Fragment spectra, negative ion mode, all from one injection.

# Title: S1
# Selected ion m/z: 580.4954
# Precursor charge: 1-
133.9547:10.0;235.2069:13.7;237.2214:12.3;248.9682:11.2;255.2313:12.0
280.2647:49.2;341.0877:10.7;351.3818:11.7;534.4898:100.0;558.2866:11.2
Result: Candidate ion formulas, none certain: C35H66NO5- 0.42. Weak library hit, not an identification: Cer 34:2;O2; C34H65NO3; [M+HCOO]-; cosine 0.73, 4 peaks.

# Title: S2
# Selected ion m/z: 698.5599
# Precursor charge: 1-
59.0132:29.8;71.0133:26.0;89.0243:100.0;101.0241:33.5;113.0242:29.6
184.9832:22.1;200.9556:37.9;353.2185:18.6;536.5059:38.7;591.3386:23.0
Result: C40H76NO8-; most likely C40H77NO8 as [M-H]-. No structure assigned. Class: Sphingolipids. Estimated probability 0.86.
Fragment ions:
536.5059 C34H66NO3-
353.2185 C16H33O8-
113.0242 C5H5O3-
101.0241 C4H5O3-
89.0243 C3H5O3-
71.0133 C3H3O2-
59.0132 C2H3O2-

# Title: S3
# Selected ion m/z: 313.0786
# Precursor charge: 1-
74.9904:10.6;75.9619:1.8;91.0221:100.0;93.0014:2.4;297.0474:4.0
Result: Candidate ion formulas, none certain: C11H21O6S2- 0.23; C12H14FN4O3S- 0.16.

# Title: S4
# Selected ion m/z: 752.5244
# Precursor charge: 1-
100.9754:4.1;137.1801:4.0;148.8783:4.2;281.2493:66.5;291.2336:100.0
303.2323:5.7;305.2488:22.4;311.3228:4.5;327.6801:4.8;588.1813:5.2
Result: C42H75NO8P-; most likely C42H76NO8P as [M-H]-. No structure assigned. This scan alone may not settle the call. Estimated probability 0.72.
Fragment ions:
305.2488 C20H33O2-
303.2323 C20H31O2-
291.2336 C19H31O2-
281.2493 C18H33O2-

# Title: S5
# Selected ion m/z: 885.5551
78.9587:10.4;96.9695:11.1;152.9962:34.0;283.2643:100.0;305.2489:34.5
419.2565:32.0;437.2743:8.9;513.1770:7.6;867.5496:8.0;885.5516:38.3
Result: Probably PI 36:1, C45H85O13P, as [M+Na-2H]-. Another ion of the same compound would help confirm this. Estimated probability 0.81.
Fragment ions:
885.5516 C45H83NaO13P- (precursor)
437.2743 C21H41O9-
305.2489 C20H33O2-
283.2643 C18H35O2-
96.9695 H2O4P-
78.9587 O3P-

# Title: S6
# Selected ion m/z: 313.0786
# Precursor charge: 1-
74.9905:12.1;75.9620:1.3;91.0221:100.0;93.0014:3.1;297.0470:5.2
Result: Candidate ion formulas, none certain: C11H21O6S2- 0.30; C12H14FN4O3S- 0.15.

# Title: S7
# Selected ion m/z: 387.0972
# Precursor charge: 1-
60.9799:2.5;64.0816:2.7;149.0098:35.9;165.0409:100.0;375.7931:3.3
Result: Candidate ion formulas, none certain: C18H19N4O2S2- 0.22.

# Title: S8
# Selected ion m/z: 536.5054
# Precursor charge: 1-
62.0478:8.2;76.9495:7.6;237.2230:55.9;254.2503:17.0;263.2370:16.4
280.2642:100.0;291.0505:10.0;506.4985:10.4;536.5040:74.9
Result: A weak lead: Cer 34:1;O2, C34H67NO3, [M-H]-. Estimated probability 0.58.
Fragment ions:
536.5040 C34H66NO3- (precursor)
280.2642 C18H34NO-
237.2230 C16H29O-

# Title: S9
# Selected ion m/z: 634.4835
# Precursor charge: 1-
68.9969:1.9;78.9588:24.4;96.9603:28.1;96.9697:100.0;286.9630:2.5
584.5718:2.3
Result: Candidate ion formulas, none certain: C34H69NO7P- 0.55. Under C34H69NO7P-: assigned ions: 96.9697 H2O4P-, 78.9588 O3P-.

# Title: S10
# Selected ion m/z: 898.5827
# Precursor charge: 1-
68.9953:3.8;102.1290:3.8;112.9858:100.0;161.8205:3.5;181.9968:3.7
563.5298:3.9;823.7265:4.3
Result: Tentative composition C46H86NNaO12P-. Another ion of the same compound would help confirm this. Estimated probability 0.87.
Fragment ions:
112.9858 C2H2NaO4-

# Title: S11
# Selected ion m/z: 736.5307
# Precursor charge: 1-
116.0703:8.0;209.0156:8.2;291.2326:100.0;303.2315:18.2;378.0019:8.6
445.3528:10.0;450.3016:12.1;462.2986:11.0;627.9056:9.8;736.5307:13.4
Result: C42H75NO7P-; most likely C42H76NO7P as [M-H]-. No structure assigned. Estimated probability 0.81.
Fragment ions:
736.5307 C42H75NO7P- (precursor)
462.2986 C23H45NO6P-
291.2326 C19H31O2-

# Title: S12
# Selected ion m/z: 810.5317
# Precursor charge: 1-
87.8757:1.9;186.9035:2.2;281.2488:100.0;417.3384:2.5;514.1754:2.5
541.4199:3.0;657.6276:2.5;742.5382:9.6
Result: A weak lead: PE 38:5, C43H76NO8P, [M+HCOO]-. Estimated probability 0.52.
Fragment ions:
281.2488 C18H33O2-

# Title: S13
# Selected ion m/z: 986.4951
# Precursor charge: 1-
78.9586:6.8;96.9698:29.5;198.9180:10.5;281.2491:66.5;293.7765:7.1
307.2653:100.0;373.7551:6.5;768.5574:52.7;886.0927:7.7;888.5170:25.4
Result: Mass differences fit H3PO4 to 888.5170.

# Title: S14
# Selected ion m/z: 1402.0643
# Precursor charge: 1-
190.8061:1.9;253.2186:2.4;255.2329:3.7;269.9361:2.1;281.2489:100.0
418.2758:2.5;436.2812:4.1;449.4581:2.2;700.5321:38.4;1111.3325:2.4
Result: Probably PE O-34:2, C39H76NO7P, as [2M-H]-. Another ion of the same compound would help confirm this. Estimated probability 0.81.
Fragment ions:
281.2489 C18H33O2-

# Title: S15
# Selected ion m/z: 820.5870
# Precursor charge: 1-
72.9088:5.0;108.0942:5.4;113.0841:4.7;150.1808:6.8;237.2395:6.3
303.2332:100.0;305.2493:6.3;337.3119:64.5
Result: C47H83NO8P-; most likely C47H84NO8P as [M-H]-. No structure assigned. Class: Glycerophospholipids. Estimated probability 0.88.
Fragment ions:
337.3119 C22H41O2-
305.2493 C20H33O2-
303.2332 C20H31O2-

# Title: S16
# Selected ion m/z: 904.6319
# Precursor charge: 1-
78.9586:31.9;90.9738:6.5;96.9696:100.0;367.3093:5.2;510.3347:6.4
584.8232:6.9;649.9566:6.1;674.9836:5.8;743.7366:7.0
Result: Tentative composition C48H91NO12P-. Estimated probability 0.73.
Fragment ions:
510.3347 C28H49NO5P-
96.9696 H2O4P-
78.9586 O3P-
Chance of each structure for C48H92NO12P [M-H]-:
CCCCCCCCCCCCCC(=O)OC(CCCCCCCCCCC)CC(=O)NC(C=O)C(OC(=O)CCCCCCCCCCCCC)C(OP(=O)(O)O)C(O)CO (0.12)
other (0.88)

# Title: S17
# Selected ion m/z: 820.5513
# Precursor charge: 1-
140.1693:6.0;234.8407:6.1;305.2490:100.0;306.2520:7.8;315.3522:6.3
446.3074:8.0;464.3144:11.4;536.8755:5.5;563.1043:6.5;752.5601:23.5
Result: Probably PE O-38:4, C43H80NO7P, as [M-H+HCOONa]-. Another ion of the same compound would help confirm this. Estimated probability 0.84.
Fragment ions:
446.3074 C30H40NO2-
305.2490 C20H33O2-

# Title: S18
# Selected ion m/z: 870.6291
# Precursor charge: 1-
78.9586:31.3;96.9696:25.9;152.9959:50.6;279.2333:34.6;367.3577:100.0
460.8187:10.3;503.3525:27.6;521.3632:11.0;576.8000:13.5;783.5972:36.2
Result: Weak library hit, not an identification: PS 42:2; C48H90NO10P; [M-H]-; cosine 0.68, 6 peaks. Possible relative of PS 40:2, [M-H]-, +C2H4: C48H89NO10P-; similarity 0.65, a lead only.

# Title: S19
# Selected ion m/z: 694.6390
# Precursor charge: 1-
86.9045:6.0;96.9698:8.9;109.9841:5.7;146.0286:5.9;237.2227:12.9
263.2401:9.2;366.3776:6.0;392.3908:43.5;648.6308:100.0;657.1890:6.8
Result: Mass differences fit CH2O2 to 648.6308. Candidate ion formulas, none certain: C43H84NO5- 0.91. Under C43H84NO5-: assigned ions: 648.6308 C42H82NO3-, 392.3908 C26H50NO-, 237.2227 C16H29O-. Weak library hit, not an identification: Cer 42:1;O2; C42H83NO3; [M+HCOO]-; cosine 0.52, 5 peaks.

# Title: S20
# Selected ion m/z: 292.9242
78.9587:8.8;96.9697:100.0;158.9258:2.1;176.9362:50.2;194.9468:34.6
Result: Reads as inorganic or metal-containing ion. Estimated probability 0.80.

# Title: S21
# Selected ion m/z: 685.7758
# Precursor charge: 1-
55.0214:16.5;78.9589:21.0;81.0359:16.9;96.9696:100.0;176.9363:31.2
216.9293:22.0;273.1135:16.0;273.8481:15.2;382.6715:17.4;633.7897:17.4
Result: Reads as inorganic or metal-containing ion. Estimated probability 0.65.

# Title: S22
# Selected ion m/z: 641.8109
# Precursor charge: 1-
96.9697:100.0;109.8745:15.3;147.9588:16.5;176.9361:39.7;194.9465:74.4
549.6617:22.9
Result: Reads as inorganic or metal-containing ion. Estimated probability 0.80.

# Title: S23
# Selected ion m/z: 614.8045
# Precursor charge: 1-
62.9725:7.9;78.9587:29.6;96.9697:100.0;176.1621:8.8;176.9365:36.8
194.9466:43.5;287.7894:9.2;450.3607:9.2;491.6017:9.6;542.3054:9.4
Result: Reads as inorganic or metal-containing ion. Estimated probability 0.80.

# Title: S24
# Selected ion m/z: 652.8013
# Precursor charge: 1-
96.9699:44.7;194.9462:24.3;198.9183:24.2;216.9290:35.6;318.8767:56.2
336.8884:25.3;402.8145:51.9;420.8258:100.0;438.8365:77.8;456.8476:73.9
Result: Reads as inorganic or metal-containing ion. Estimated probability 0.80.

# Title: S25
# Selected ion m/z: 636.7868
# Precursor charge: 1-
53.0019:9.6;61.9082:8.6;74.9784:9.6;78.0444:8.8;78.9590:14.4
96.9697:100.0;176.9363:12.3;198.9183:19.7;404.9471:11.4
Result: Reads as inorganic or metal-containing ion. Estimated probability 0.80.

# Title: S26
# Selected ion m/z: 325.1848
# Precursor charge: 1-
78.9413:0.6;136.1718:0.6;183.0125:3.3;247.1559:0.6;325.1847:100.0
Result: Tentative composition C18H29O3S-. Estimated probability 0.51.
Fragment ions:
325.1847 C18H29O3S- (precursor)
183.0125 C8H7O3S-
Chance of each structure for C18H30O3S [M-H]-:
Dodecylbenzenesulfonic acid, CCCCCCCCCCCCc1ccc(S(=O)(=O)O)cc1 (0.30)
other (0.70)

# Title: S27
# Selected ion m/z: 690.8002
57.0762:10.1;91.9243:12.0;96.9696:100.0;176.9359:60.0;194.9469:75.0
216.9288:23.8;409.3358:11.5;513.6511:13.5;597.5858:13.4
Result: Reads as inorganic or metal-containing ion. Estimated probability 0.80.

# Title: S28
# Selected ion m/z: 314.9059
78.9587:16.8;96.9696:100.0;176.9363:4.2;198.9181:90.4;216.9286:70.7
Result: Reads as inorganic or metal-containing ion. Estimated probability 0.80.

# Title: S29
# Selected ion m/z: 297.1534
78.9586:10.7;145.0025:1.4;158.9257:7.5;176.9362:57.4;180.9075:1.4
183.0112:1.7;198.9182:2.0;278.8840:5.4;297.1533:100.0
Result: Reads as inorganic or metal-containing ion. Estimated probability 0.80.

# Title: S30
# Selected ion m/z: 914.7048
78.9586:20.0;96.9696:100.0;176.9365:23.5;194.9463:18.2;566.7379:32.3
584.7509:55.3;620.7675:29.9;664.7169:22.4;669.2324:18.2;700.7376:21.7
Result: Tentative composition C55H97NO7P-. Some main peaks are unassigned, so the spectrum may be mixed.

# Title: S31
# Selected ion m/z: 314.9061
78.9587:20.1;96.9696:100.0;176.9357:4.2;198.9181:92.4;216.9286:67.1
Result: Reads as inorganic or metal-containing ion. Estimated probability 0.80.

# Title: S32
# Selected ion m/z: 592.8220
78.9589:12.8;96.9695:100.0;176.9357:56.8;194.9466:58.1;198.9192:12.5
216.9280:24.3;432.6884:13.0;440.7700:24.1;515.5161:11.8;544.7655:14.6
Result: Reads as inorganic or metal-containing ion. Estimated probability 0.80.

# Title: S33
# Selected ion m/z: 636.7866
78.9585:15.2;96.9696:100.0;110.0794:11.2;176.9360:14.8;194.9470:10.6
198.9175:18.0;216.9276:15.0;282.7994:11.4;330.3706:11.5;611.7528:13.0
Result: Reads as inorganic or metal-containing ion. Estimated probability 0.80.

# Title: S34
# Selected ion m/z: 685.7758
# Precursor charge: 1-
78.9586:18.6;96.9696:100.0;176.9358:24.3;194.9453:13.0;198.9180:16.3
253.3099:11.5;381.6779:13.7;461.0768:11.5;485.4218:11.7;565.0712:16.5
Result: Reads as inorganic or metal-containing ion. Estimated probability 0.80.

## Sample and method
Species: Homo sapiens
MS platform: Thermo Q Exactive Orbitrap
Sample metadata: material: LNCaP AI cells; extract: butanol-methanol (1:1); method: negative polarity, reversed-phase C18; strain: LNCaP AI; chromatography: Reversed phase; Acquity CSH C18 (100 x 2.1mm, 1.7um)
Title: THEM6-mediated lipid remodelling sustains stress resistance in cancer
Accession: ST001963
